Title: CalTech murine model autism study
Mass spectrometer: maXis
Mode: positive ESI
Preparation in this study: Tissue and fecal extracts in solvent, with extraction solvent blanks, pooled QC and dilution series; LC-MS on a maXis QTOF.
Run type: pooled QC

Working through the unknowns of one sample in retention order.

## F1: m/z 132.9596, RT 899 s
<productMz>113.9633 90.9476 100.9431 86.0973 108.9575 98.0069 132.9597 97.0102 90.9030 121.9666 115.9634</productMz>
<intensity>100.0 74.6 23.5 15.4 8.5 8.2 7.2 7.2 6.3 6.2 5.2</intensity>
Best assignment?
Reads as inorganic or metal-containing ion. Confidence 0.80.

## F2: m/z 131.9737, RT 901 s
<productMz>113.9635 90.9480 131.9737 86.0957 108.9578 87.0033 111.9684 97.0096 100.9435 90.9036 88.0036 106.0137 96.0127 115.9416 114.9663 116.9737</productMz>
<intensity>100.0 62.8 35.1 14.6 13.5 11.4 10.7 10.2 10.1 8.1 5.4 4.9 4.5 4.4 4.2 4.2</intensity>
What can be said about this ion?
Reads as inorganic or metal-containing ion. Confidence 0.80.

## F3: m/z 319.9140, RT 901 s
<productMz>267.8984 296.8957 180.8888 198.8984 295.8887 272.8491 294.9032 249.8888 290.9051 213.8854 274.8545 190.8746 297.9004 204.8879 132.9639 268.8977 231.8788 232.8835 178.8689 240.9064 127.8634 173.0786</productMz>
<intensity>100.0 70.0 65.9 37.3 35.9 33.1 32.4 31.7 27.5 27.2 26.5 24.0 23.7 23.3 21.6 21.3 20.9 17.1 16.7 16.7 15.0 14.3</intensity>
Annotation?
Reads as inorganic or metal-containing ion. Confidence 0.65.

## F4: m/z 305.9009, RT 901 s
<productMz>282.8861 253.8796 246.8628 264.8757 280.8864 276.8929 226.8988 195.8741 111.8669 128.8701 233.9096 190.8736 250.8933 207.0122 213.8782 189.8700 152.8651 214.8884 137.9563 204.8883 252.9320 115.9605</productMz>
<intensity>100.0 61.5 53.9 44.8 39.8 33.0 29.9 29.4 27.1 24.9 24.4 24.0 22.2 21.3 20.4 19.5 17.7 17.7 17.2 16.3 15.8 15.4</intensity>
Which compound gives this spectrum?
Reads as inorganic or metal-containing ion. Confidence 0.65.
